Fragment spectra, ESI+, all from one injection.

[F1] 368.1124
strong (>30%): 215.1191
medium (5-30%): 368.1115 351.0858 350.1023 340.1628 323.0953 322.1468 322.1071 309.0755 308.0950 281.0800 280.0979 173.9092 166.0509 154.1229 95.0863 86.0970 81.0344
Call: Tentative composition C20H18NO6+. Another ion of the same compound would help confirm this. Much of the strong signal is not assigned to this ion. Retention 673 s.

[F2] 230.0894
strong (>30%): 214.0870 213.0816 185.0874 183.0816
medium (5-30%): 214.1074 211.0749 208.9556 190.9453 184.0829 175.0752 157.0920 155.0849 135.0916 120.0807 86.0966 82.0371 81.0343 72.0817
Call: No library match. No formula scored well. Small ions: 81.0343 C5H5O+. Retention 674 s.

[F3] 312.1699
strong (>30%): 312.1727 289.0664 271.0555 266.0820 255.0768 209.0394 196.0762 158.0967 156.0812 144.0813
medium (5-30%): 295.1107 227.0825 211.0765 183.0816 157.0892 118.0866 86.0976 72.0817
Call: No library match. No formula scored well. Small ions: 158.0967 C11H12N+, 156.0812 C11H10N+, 144.0813 C10H10N+, 118.0866 C5H12NO2+. Retention 675 s.

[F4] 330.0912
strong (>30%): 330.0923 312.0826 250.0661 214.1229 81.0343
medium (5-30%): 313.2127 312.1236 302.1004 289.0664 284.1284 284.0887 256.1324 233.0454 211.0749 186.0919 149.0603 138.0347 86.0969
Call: Likely calcium adduct ion: CaC12H22N2O4S+. Confidence 0.52. Retention 675 s.

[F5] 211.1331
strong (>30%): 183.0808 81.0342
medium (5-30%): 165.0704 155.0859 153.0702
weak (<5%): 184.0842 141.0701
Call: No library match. No formula scored well. Small ions: 81.0342 C5H5O+. Retention 676 s.

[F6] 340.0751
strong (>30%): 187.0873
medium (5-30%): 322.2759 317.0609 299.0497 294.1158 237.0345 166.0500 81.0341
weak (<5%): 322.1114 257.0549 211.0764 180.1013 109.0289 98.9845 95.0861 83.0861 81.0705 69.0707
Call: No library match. Tentative formulas, best first: C17H14N3O3S+, score 0.18. Small ions: 81.0341 C5H5O+. Retention 676 s.

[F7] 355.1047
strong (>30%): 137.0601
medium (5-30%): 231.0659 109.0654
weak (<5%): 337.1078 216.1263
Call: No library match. Tentative formulas, best first: C16H20ClN2O5+, score 0.14. Small ions: 109.0654 C7H9O+. Retention 677 s.

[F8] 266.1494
strong (>30%): 266.1505 [C13H20N3O3+ (precursor)]
medium (5-30%): 248.1290 238.1447 238.0875 220.1476 195.1140 [C10H15N2O2+ (C3H5NO lost)] 183.0930 [C12H11N2+ (CH9NO3 lost)] 181.0980 [C9H13N2O2+ (C4H7NO lost)] 178.0865 [C10H12NO2+ (C3H8N2O lost)] 152.0824 [C7H10N3O+] 109.0768 [C6H9N2+]
weak (<5%): 220.0774 211.0765 154.0873 [C8H12NO2+] 152.0705 [C8H10NO2+] 147.0921 [C9H11N2+] 86.0972 [C5H12N+] 73.0292 [C3H5O2+]
Call: Likely formula C13H19N3O3 ([M+H]+, ion C13H20N3O3+). Class: Carboxylic acids and derivatives. Confidence 0.84. Retention 677 s.

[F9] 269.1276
strong (>30%): 269.1283 [C16H17N2O2+ (precursor)] 223.0286 211.0759 [C14H11O2+ (C2H6N2 lost)] 205.0179 183.0811 [C13H11O+ (C3H6N2O lost)]
medium (5-30%): 267.0348 251.1174 212.0797 187.0066 185.1079 [C12H13N2+ (C4H4O2 lost)] 184.0997 [C12H12N2+•] 155.0861 [C12H11+] 84.9602 81.0342 [C5H5O+]
weak (<5%): 251.1441 212.1268 184.0849 86.0967
Call: Tentative composition C16H17N2O2+. Another ion of the same compound would help confirm this. Confidence 0.76. Retention 678 s.

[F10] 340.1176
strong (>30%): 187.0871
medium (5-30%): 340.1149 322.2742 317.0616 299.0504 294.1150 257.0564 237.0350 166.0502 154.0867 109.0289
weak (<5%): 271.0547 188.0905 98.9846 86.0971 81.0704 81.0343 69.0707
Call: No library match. No formula scored well. Small ions: 166.0502 C8H8NO3+, 154.0867 C8H12NO2+, 109.0289 C6H5O2+. Retention 678 s.

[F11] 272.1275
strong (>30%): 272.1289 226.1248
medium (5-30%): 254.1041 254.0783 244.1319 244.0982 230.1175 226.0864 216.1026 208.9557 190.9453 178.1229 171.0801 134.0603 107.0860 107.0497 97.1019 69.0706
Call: Tentative composition C16H18NO3+. Retention 681 s.

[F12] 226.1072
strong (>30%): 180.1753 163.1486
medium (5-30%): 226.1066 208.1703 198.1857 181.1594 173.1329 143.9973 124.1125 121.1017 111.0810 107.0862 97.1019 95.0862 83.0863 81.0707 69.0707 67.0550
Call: Tentative composition C11H16NO4+. This spectrum alone may not be enough to confirm it. Retention 683 s.

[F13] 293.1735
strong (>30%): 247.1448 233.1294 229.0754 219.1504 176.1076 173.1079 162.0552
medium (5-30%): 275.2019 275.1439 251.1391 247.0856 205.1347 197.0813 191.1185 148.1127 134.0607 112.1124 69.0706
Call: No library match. No formula scored well. Small ions: 173.1079 C11H13N2+, 148.1127 C10H14N+, 112.1124 C7H14N+, 69.0706 C5H9+. Retention 686 s.

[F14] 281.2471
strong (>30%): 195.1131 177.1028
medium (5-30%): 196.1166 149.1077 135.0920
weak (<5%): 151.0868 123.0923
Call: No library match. No formula scored well. Retention 686 s.

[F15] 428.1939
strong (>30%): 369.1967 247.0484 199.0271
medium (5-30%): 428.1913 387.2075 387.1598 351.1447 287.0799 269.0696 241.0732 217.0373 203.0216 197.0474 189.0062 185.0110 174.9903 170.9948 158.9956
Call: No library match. No formula scored well. Retention 687 s.

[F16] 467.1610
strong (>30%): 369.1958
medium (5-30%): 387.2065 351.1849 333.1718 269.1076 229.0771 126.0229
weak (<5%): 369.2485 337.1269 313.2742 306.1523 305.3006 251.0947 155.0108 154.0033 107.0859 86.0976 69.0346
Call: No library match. Tentative formulas, best first: C23H28N2NaO5S+, score 0.27. Neutral losses: SO3 to 387.2065. Retention 688 s.

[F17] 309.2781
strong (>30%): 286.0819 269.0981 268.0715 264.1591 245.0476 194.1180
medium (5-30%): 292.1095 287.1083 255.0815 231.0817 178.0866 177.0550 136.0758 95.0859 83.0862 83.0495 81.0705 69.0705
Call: Tentative composition C20H37O2+. Much of the strong signal is not assigned to this ion. Retention 688 s.

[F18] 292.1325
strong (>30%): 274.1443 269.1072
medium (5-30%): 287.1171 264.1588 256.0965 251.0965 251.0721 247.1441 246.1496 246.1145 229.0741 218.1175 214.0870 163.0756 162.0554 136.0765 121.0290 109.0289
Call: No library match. No formula scored well. Neutral losses: C6H6 to 214.0870. Small ions: 136.0765 C8H10NO+, 109.0289 C6H5O2+. Retention 689 s.

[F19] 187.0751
strong (>30%): 187.0757 [C12H11O2+ (precursor)]
medium (5-30%): 169.0650 [C12H9O+ (H2O lost)] 159.0810 [C11H11O+ (CO lost)] 141.0699 [C11H9+ (CH2O2 lost)] 131.0857 [C10H11+ (C2O2 lost)]
weak (<5%): 159.1146 149.0966 146.0297 145.1016 145.0654 [C10H9O+ (C2H2O lost)] 138.0556 119.9755 117.9598 116.9523 110.0604 97.9918 88.0224 72.0814
Call: Likely formula C12H10O2 ([M+H]+, ion C12H11O2+). Confidence 0.90. Retention 689 s.
Structure candidates for C12H10O2 [M+H]+, most likely first: 28% 2,3-Dimethyl-1,4-naphthoquinone, CC1=C(C)C(=O)c2ccccc2C1=O | 6% 1a-methyl-1,7a-dihydrocyclopropa[b]naphthalene-2,7-dione, CC12CC1C(=O)c1ccccc1C2=O | 4% 6-ethylnaphthalene-1,2-dione, CCc1ccc2c(c1)C=CC(=O)C2=O | 62% none of these

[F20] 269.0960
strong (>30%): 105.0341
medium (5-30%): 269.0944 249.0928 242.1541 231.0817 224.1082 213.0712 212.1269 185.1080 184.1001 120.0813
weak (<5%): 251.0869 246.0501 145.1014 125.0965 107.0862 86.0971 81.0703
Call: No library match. Tentative formulas, best first: C20H13O+, score 0.86. Under C20H13O+: fragments: 231.0817 C17H11O+, 213.0712 C17H9+, 105.0341 C7H5O+. Retention 690 s.

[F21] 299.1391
strong (>30%): 299.1399 [C17H19N2O3+ (precursor)]
medium (5-30%): 282.1286 271.1442 259.1106 253.1606 253.1359 200.0707 [C12H10NO2+ (C5H9NO lost)] 172.0754 [C11H10NO+] 95.0860 [C7H11+] 95.0131 [C5H3O2+] 86.0964 [C5H12N+] 85.1015 [C6H13+] 83.0862 [C6H11+] 81.0703 [C6H9+] 81.0342 [C5H5O+] 71.0863 [C5H11+] 69.0704 [C5H9+] 57.0706 [C4H9+]
Call: Tentative composition C17H19N2O3+. Confidence 0.68. Retention 690 s.

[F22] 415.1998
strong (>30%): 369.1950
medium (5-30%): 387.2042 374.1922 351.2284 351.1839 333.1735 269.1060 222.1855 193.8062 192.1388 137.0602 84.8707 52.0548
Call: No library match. Tentative formulas, best first: C20H32ClN2O5+, score 0.09. Neutral losses: CH2O2 to 369.1950. Retention 692 s.

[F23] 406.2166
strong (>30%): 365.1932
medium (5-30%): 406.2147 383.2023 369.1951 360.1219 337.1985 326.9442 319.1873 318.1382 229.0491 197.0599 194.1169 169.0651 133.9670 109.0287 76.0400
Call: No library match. No formula scored well. Small ions: 109.0287 C6H5O2+, 76.0400 C2H6NO2+. Retention 692 s.

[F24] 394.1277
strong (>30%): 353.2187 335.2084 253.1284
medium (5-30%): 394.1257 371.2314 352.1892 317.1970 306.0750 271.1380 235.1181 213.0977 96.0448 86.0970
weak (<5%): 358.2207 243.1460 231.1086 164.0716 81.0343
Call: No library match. No formula scored well. Small ions: 96.0448 C5H6NO+, 86.0970 C5H12N+. Retention 693 s.

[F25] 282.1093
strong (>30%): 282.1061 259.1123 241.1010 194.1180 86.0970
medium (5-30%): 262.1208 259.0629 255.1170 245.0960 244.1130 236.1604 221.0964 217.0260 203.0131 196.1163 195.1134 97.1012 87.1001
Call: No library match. No formula scored well. Small ions: 97.1012 C7H13+, 86.0970 C5H12N+. Possible markers: 86.0970 (leucine or isoleucine immonium). Retention 694 s.

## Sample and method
Source given for the study: cereal vinegar sediment (food)
MS platform: Q Exactive HF-X
Preparation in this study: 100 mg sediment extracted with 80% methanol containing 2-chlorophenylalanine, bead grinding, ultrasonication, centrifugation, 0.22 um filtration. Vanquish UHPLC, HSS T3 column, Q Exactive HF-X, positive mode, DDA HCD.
Method: positive mode, HSS T3, Q Exactive HF-X
Material: cereal vinegar sediment
Extract: 80% methanol
Title: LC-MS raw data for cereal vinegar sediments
Tags: cereal vinegar sediment, LC-MS
